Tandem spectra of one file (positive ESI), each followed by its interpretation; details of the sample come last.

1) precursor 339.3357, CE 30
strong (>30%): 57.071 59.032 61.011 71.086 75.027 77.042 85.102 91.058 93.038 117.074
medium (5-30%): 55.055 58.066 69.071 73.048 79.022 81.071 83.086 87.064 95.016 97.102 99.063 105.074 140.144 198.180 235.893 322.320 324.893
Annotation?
Low-mass fragments fit 97.102 C7H13+, 85.102 C6H13+, 83.086 C6H11+, 81.071 C6H9+, 71.086 C5H11+, 69.071 C5H9+. Retention time: 19.4 min.

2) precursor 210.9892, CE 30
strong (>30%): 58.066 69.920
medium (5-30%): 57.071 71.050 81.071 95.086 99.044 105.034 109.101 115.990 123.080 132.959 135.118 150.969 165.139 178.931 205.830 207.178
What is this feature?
Losses from the precursor: C2H4O2 to 150.969. Retention time: 19.4 min.

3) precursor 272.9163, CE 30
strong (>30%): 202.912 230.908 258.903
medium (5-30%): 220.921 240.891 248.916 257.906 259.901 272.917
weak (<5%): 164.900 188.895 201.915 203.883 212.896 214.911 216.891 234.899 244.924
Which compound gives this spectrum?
Reads as inorganic or metal-containing ion. (p = 0.80). Retention time: 19.4 min.

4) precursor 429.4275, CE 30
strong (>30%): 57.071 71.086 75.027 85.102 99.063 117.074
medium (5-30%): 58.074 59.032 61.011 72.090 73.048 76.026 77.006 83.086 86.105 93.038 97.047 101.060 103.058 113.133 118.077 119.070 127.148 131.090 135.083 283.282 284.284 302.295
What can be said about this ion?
Low-mass fragments fit 119.070 C5H11O3+, 113.133 C8H17+, 101.060 C5H9O2+, 85.102 C6H13+, 83.086 C6H11+, 71.086 C5H11+. Retention time: 19.4 min.

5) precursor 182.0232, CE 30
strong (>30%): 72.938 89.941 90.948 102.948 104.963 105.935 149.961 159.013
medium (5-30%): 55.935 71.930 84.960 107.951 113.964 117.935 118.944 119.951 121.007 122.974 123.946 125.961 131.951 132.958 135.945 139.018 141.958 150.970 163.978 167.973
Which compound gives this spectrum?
Reads as inorganic or metal-containing ion. (p = 0.80). Retention time: 19.4 min.

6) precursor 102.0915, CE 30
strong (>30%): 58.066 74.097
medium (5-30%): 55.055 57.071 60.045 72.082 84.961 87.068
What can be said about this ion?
Losses from the precursor: CO to 74.097, CH2O to 72.082. Ion formula probably C5H12NO+. (p = 0.84). Retention time: 19.5 min.

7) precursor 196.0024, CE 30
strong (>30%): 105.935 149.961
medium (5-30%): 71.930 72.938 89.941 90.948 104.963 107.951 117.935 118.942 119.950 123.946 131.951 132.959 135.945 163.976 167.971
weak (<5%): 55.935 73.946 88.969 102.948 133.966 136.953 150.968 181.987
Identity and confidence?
Reads as inorganic or metal-containing ion. (p = 0.80). Retention time: 19.5 min.

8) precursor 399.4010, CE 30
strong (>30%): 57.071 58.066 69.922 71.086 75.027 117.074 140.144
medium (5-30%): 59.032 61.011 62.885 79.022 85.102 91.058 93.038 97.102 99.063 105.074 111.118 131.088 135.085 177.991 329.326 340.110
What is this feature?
Low-mass fragments fit 140.144 C9H18N+, 111.118 C8H15+, 97.102 C7H13+, 85.102 C6H13+, 71.086 C5H11+. Retention time: 19.6 min.

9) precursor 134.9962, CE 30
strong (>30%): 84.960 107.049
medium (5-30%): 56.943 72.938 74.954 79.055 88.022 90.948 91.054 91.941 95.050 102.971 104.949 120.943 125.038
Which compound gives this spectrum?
No annotation. Retention time: 19.6 min.

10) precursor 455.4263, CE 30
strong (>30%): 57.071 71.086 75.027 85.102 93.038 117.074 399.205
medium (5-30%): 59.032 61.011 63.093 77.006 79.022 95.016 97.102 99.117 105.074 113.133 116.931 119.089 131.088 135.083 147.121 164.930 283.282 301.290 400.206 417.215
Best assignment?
Low-mass fragments fit 113.133 C8H17+, 99.117 C7H15+, 97.102 C7H13+, 85.102 C6H13+, 71.086 C5H11+. Retention time: 19.6 min.

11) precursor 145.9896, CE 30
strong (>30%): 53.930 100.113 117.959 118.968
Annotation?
Reads as inorganic or metal-containing ion. (p = 0.65). Retention time: 19.6 min.

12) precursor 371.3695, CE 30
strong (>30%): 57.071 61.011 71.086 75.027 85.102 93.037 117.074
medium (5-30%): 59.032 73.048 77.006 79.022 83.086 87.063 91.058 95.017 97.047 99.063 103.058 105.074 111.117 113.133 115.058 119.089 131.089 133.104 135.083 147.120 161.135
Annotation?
Low-mass fragments fit 113.133 C8H17+, 111.117 C8H15+, 85.102 C6H13+, 83.086 C6H11+, 71.086 C5H11+. Retention time: 19.6 min.

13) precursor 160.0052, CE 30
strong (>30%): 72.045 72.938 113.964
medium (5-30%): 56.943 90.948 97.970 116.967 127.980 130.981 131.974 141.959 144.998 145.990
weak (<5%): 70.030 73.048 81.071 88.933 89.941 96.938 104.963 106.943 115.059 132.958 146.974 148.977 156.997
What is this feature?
Reads as inorganic or metal-containing ion. (p = 0.80). Retention time: 19.6 min.

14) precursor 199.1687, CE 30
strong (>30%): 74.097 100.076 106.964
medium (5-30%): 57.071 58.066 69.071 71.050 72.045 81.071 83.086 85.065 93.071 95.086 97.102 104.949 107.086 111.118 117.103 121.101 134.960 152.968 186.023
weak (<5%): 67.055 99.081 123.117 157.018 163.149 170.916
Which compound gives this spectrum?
Assigned ions: 121.101 C9H13+, 111.118 C8H15+, 95.086 C7H11+, 83.086 C6H11+, 69.071 C5H9+, 57.071 C4H9+. Likely formula C12H22O2 ([M+H]+, ion C12H23O2+). Some main peaks are unassigned, so the spectrum may be mixed. The spectrum may be mixed. Retention time: 19.7 min.

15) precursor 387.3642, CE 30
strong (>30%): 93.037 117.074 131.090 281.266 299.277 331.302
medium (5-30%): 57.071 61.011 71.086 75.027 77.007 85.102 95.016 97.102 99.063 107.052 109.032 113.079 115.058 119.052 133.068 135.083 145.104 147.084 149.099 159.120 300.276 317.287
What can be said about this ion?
Low-mass fragments fit 97.102 C7H13+, 85.102 C6H13+, 71.086 C5H11+. Retention time: 19.7 min.

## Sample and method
Source: Homo sapiens
Mass spectrometer: Agilent 6545 QTOF
Material: breast cancer cells
Extract: 80% methanol
Genotype: KDM2B knockdown (shKDM2B)
Strain: MDA-MB-231
Sample: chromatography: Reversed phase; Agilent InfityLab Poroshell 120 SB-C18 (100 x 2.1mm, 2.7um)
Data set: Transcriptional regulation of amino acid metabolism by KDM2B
